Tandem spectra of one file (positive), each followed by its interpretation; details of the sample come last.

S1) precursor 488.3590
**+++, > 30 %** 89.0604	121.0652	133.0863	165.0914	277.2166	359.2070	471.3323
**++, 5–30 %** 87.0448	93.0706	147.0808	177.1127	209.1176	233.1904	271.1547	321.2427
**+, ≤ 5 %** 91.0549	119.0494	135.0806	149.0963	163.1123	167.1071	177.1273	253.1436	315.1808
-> [M+NH4]+ of C26H46O7, probably CC(C)(C)CC(C)(C)c1ccc(OCCOCCOCCOCCOCCOCCO)cc1. Class: Benzene and substituted derivatives. (p = 0.78). RT 6.3 min.
Assigned peaks: 87.0448 C4H7O2+; 93.0706 C7H9+; 121.0652 C8H9O+; 147.0808 C10H11O+; 149.0963 C10H13O+; 165.0914 C10H13O2+; 209.1176 C12H17O3+; 233.1904 C16H25O+; 271.1547 C14H23O5+; 359.2070 C18H31O7+ loss of C8H19N; 471.3323 C26H47O7+ loss of NH3
Ranked candidates for C26H46O7 [M+NH4]+: CC(C)(C)CC(C)(C)c1ccc(OCCOCCOCCOCCOCCOCCO)cc1: 0.78; other: 0.22

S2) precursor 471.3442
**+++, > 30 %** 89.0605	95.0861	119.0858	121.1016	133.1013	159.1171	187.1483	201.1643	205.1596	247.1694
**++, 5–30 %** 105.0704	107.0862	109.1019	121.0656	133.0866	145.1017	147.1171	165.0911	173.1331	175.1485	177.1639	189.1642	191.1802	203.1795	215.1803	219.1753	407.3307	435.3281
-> Small ions: 173.1331 C13H17+, 159.1171 C12H15+, 147.1171 C11H15+, 145.1017 C11H13+, 133.1013 C10H13+, 133.0866 C6H13O3+, 121.1016 C9H13+, 121.0656 C8H9O+, 119.0858 C9H11+, 109.1019 C8H13+, 107.0862 C8H11+, 105.0704 C8H9+, 95.0861 C7H11+, 89.0605 C4H9O2+. Possible markers: 133.0866 (polyethylene glycol unit), 89.0605 (polyethylene glycol unit). No confident formula. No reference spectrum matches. RT 6.3 min.

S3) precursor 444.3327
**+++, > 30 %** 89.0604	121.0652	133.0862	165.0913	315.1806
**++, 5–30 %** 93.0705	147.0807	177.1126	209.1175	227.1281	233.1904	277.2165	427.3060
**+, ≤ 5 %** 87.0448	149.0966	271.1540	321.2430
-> [M+NH4]+ of C24H42O6, probably CC(C)(C)CC(C)(C)c1ccc(OCCOCCOCCOCCOCCO)cc1. Class: Benzene and substituted derivatives. (p = 0.77). RT 6.3 min.
Assigned peaks: 93.0705 C7H9+; 121.0652 C8H9O+; 147.0807 C10H11O+; 165.0913 C10H13O2+; 209.1175 C12H17O3+; 227.1281 C12H19O4+; 233.1904 C16H25O+; 315.1806 C16H27O6+ loss of C8H19N; 427.3060 C24H43O6+ loss of NH3
Ranked candidates for C24H42O6 [M+NH4]+: CC(C)(C)CC(C)(C)c1ccc(OCCOCCOCCOCCOCCO)cc1: 0.77; other: 0.23

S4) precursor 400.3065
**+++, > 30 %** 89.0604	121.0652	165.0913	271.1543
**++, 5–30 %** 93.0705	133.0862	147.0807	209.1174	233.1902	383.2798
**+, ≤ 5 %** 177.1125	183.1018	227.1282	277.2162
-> [M+NH4]+ of C22H38O5, probably Triton X-45(n=4), CC(C)(C)CC(C)(C)c1ccc(OCCOCCOCCOCCO)cc1. Class: Benzene and substituted derivatives. (p = 0.79). RT 6.3 min.
Assigned peaks: 93.0705 C7H9+; 121.0652 C8H9O+; 147.0807 C10H11O+; 165.0913 C10H13O2+; 183.1018 C10H15O3+; 209.1174 C12H17O3+ loss of C10H25NO2; 271.1543 C14H23O5+ loss of C8H19N; 383.2798 C22H39O5+ loss of NH3
Ranked candidates for C22H38O5 [M+NH4]+: Triton X-45(n=4), CC(C)(C)CC(C)(C)c1ccc(OCCOCCOCCOCCO)cc1: 0.79; other: 0.21

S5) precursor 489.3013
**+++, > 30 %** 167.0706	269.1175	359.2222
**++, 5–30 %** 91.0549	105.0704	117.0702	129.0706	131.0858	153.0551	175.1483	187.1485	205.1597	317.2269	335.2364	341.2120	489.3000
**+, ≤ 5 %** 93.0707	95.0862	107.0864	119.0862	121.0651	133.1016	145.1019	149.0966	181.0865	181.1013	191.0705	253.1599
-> Candidate ion formulas, none certain: C32H41O4+ (95% of fragment height). If C32H41O4+: peaks explained: 359.2222 C22H31O4+, 341.2120 C22H29O3+, 317.2269 C24H29+, 269.1175 C17H17O3+, 205.1597 C14H21O+, 191.0705 C11H11O3+, 187.1485 C14H19+, 175.1483 C13H19+, 167.0706 C9H11O3+, 153.0551 C8H9O3+, 145.1019 C11H13+, 133.1016 C10H13+, 131.0858 C10H11+, 129.0706 C10H9+, 121.0651 C8H9O+, 119.0862 C9H11+, 117.0702 C9H9+, 107.0864 C8H11+, 105.0704 C8H9+, 91.0549 C7H7+. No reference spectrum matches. RT 6.3 min.

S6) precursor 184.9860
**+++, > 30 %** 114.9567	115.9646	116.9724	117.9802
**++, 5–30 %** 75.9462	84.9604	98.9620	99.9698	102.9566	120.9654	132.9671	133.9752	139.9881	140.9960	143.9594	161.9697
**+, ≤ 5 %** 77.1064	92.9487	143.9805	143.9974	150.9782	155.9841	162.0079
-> Likely inorganic or metal-containing ion. (p = 0.80). RT 6.6 min.

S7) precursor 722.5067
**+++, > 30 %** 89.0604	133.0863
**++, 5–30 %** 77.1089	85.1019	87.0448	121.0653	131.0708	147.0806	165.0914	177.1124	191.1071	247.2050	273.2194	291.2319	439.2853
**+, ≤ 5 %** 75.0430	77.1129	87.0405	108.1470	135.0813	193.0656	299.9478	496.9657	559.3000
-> [M+NH4]+ of C37H68O12; a weak lead is CCCCCCCCCc1ccc(OCCOCCOCCOCCOCCOCCOCCOCCOCCOCCOCCO)cc1 or something close to it. (p = 0.52). RT 6.7 min.
Assigned peaks: 85.1019 C6H13+; 87.0448 C4H7O2+; 89.0604 C4H9O2+; 121.0653 C8H9O+; 131.0708 C6H11O3+; 133.0863 C6H13O3+; 135.0813 C9H11O+; 147.0806 C10H11O+; 165.0914 C10H13O2+; 177.1124 C8H17O4+; 191.1071 C12H15O2+; 193.0656 C14H9O+; 291.2319 C19H31O2+
Ranked candidates for C37H68O12 [M+NH4]+: CCCCCCCCCc1ccc(OCCOCCOCCOCCOCCOCCOCCOCCOCCOCCOCCO)cc1: 0.37; CCCCCCC(C)(C)c1ccc(OCCOCCOCCOCCOCCOCCOCCOCCOCCOCCOCCO)cc1: 0.11; CCC(C)CCC(CC)c1ccc(OCCOCCOCCOCCOCCOCCOCCOCCOCCOCCOCCO)cc1: 0.06; other: 0.46

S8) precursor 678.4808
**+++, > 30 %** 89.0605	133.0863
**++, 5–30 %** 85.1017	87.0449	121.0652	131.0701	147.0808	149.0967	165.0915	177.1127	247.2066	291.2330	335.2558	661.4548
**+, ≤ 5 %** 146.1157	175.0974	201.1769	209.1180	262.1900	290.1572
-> [M+NH4]+ of C35H64O11; a weak lead is CCCCCCCCCc1ccc(OCCOCCOCCOCCOCCOCCOCCOCCOCCOCCO)cc1 or something close to it. Class: Phenol ethers. (p = 0.52). RT 6.7 min.
Assigned peaks: 85.1017 C6H13+; 87.0449 C4H7O2+; 89.0605 C4H9O2+; 121.0652 C8H9O+; 131.0701 C6H11O3+; 133.0863 C6H13O3+; 147.0808 C10H11O+; 149.0967 C10H13O+; 165.0915 C10H13O2+; 177.1127 C8H17O4+; 209.1180 C12H17O3+; 247.2066 C17H27O+; 291.2330 C19H31O2+; 661.4548 C35H65O11+ loss of NH3
Ranked candidates for C35H64O11 [M+NH4]+: CCCCCCCCCc1ccc(OCCOCCOCCOCCOCCOCCOCCOCCOCCOCCO)cc1: 0.18; CCCCCCC(C)(C)c1ccc(OCCOCCOCCOCCOCCOCCOCCOCCOCCOCCO)cc1: 0.14; CC(C)CC(C)CC(C)c1ccc(OCCOCCOCCOCCOCCOCCOCCOCCOCCOCCO)cc1: 0.06; other: 0.62

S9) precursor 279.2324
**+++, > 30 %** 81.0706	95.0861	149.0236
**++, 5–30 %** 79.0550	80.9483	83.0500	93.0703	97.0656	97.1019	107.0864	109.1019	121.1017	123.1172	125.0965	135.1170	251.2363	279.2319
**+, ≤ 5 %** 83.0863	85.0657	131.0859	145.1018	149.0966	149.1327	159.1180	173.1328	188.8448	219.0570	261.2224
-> Composition C18H31O2+; not identified further. Class: Fatty Acyls. (p = 1.00). RT 6.8 min.
Assigned peaks: 79.0550 C6H7+; 81.0706 C6H9+ loss of C12H22O2; 83.0500 C5H7O+ loss of C13H24O; 85.0657 C5H9O+ loss of C13H22O; 93.0703 C7H9+ loss of C11H22O2; 95.0861 C7H11+ loss of C11H20O2; 97.0656 C6H9O+ loss of C12H22O; 97.1019 C7H13+ loss of C11H18O2; 107.0864 C8H11+ loss of C10H20O2; 109.1019 C8H13+ loss of C10H18O2; 121.1017 C9H13+ loss of C9H18O2; 123.1172 C9H15+ loss of C9H16O2; 125.0965 C8H13O+ loss of C10H18O; 131.0859 C10H11+ loss of C8H20O2; 135.1170 C10H15+ loss of C8H16O2; 261.2224 C18H29O+ loss of H2O; 279.2319 precursor

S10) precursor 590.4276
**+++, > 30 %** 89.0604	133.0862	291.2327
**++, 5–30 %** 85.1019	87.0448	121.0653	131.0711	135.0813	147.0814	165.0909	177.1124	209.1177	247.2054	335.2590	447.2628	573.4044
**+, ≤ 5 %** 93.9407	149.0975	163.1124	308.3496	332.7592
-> [M+NH4]+ of C31H56O9; a weak lead is CCCCCCCCCc1ccc(OCCOCCOCCOCCOCCOCCOCCOCCO)cc1 or something close to it. (p = 0.52). RT 6.8 min.
Assigned peaks: 85.1019 C6H13+; 87.0448 C4H7O2+; 121.0653 C8H9O+; 131.0711 C6H11O3+; 135.0813 C9H11O+; 147.0814 C10H11O+; 149.0975 C10H13O+; 163.1124 C11H15O+; 165.0909 C10H13O2+; 209.1177 C12H17O3+; 291.2327 C19H31O2+; 573.4044 C31H57O9+ loss of NH3
Ranked candidates for C31H56O9 [M+NH4]+: CCCCCCCCCc1ccc(OCCOCCOCCOCCOCCOCCOCCOCCO)cc1: 0.30; CCCCCCC(C)(C)c1ccc(OCCOCCOCCOCCOCCOCCOCCOCCO)cc1: 0.20; other: 0.50

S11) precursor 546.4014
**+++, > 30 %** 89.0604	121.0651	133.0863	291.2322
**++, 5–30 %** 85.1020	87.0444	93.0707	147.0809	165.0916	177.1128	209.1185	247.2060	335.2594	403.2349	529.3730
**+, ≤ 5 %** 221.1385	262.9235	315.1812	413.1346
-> [M+NH4]+ of C29H52O8; a weak lead is CCCCCCCCCc1ccc(OCCOCCOCCOCCOCCOCCOCCO)cc1 or something close to it. Class: Benzene and substituted derivatives. (p = 0.52). RT 6.8 min.
Assigned peaks: 85.1020 C6H13+; 87.0444 C4H7O2+; 93.0707 C7H9+; 121.0651 C8H9O+; 147.0809 C10H11O+; 165.0916 C10H13O2+; 209.1185 C12H17O3+; 247.2060 C17H27O+; 291.2322 C19H31O2+; 315.1812 C16H27O6+; 403.2349 C20H35O8+ loss of C9H21N
Ranked candidates for C29H52O8 [M+NH4]+: CCCCCCCCCc1ccc(OCCOCCOCCOCCOCCOCCOCCO)cc1: 0.22; CCCCCCC(C)(C)c1ccc(OCCOCCOCCOCCOCCOCCOCCO)cc1: 0.18; other: 0.60

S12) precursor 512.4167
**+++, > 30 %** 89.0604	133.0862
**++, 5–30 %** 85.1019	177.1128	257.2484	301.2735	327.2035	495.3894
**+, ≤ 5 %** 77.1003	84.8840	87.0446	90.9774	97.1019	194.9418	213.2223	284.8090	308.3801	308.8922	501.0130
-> [M+NH4]+ of C26H54O8; a weak lead is Dodecylheptaglycol, CCCCCCCCCCCCOCCOCCOCCOCCOCCOCCOCCO or something close to it. Class: Organooxygen compounds. (p = 0.69). RT 7.2 min.
Assigned peaks: 85.1019 C6H13+; 87.0446 C4H7O2+; 89.0604 C4H9O2+; 133.0862 C6H13O3+; 177.1128 C8H17O4+; 257.2484 C16H33O2+; 327.2035 C14H31O8+ loss of C12H27N; 495.3894 C26H55O8+ loss of NH3
Ranked candidates for C26H54O8 [M+NH4]+: Dodecylheptaglycol, CCCCCCCCCCCCOCCOCCOCCOCCOCCOCCOCCO: 0.69; other: 0.31

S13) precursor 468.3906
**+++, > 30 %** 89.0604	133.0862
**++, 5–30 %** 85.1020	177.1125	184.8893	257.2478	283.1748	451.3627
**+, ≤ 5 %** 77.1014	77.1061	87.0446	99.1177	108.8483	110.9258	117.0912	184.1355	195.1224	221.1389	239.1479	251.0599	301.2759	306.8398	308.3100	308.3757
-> C24H54NO7+; most likely C24H50O7 as [M+NH4]+. No structure assigned. (p = 0.81). RT 7.2 min.
Assigned peaks: 85.1020 C6H13+; 257.2478 C16H33O2+
Ranked candidates for C24H50O7 [M+NH4]+: Hexaethylene glycol monododecyl ether, CCCCCCCCCCCCOCCOCCOCCOCCOCCOCCO: 0.38; CCCCCCCCCCC(C)OCCOCCOCCOCCOCCOCCO (in silico): 0.05; other: 0.57

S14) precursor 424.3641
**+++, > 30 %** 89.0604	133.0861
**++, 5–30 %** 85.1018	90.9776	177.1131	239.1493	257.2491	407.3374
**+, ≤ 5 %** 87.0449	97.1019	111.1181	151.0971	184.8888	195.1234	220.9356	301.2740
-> Likely Laureth-5, CCCCCCCCCCCCOCCOCCOCCOCCOCCO or a close isomer (C22H46O6, [M+NH4]+). (p = 0.82). RT 7.3 min.
Assigned peaks: 85.1018 C6H13+; 239.1493 C10H23O6+ loss of C12H27N; 407.3374 C22H47O6+ loss of NH3
Ranked candidates for C22H46O6 [M+NH4]+: Laureth-5, CCCCCCCCCCCCOCCOCCOCCOCCOCCO: 0.82; other: 0.18

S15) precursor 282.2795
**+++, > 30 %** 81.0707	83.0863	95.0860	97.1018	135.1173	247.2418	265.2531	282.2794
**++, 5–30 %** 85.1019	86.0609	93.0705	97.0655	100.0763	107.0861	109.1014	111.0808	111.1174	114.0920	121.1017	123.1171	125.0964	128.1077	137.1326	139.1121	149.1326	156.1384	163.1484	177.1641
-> A weak lead: FA 18:1 amide, C18H35NO, [M+H]+. (p = 0.52). RT 8.3 min.
Assigned peaks: 81.0707 C6H9+; 83.0863 C6H11+ loss of C12H25NO; 85.1019 C6H13+ loss of C12H23NO; 86.0609 C4H8NO+ loss of C14H28; 93.0705 C7H9+ loss of C11H27NO; 95.0860 C7H11+ loss of C11H25NO; 97.0655 C6H9O+ loss of C12H27N; 97.1018 C7H13+ loss of C11H23NO; 100.0763 C5H10NO+ loss of C13H26; 107.0861 C8H11+ loss of C10H25NO; 109.1014 C8H13+ loss of C10H23NO; 111.0808 C7H11O+ loss of C11H25N; 111.1174 C8H15+ loss of C10H21NO; 114.0920 C6H12NO+ loss of C12H24; 121.1017 C9H13+ loss of C9H23NO; 123.1171 C9H15+ loss of C9H21NO; 125.0964 C8H13O+ loss of C10H23N; 128.1077 C7H14NO+ loss of C11H22; 135.1173 C10H15+ loss of C8H21NO; 137.1326 C10H17+ loss of C8H19NO; 139.1121 C9H15O+ loss of C9H21N; 149.1326 C11H17+ loss of C7H19NO; 156.1384 C9H18NO+ loss of C9H18; 265.2531 C18H33O+ loss of NH3; 282.2794 precursor

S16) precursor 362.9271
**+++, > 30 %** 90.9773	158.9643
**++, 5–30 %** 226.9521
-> Likely salt cluster ion: C5H5O10Na6+. (p = 0.94). RT 9.0 min.

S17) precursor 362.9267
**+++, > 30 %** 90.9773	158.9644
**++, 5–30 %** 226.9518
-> Likely salt cluster ion: C5H5O10Na6+. (p = 0.94). RT 9.2 min.

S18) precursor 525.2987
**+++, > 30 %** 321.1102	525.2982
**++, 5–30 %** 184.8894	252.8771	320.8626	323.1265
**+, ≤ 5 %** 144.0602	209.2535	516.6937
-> Candidate ion formulas, none certain: C28H46O7P+ (45% of fragment height). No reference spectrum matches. RT 9.4 min.

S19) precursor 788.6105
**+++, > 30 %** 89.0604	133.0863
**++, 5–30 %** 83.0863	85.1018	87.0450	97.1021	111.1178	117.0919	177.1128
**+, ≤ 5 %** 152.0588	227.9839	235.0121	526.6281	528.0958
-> [M+NH4]+ of C40H82O13; a weak lead is CCCCCCCCCCCCCCCCOCCOCCOCCOCCOCCOCCOCCOCCOCCOCCOCCOCCO or something close to it. Class: Organooxygen compounds. (p = 0.52). RT 9.4 min.
Assigned peaks: 83.0863 C6H11+; 85.1018 C6H13+; 87.0450 C4H7O2+; 89.0604 C4H9O2+; 97.1021 C7H13+; 111.1178 C8H15+; 117.0919 C6H13O2+; 133.0863 C6H13O3+; 177.1128 C8H17O4+
Ranked candidates for C40H82O13 [M+NH4]+: CCCCCCCCCCCCCCCCOCCOCCOCCOCCOCCOCCOCCOCCOCCOCCOCCOCCO: 0.38; CCCCCCCCC(CCCCCC)COCCOCCOCCOCCOCCOCCOCCOCCOCCOCCOCCOCCO: 0.05; CCCCCCCCCCCCC(CC)COCCOCCOCCOCCOCCOCCOCCOCCOCCOCCOCCOCCO: 0.04; other: 0.53

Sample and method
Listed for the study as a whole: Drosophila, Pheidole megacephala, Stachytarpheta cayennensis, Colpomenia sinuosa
MS platform: Q Exactive
Extract: methanol-water (7:3)
Latitude and longitude as deposited: 21.59 N, 157.96 W
Method: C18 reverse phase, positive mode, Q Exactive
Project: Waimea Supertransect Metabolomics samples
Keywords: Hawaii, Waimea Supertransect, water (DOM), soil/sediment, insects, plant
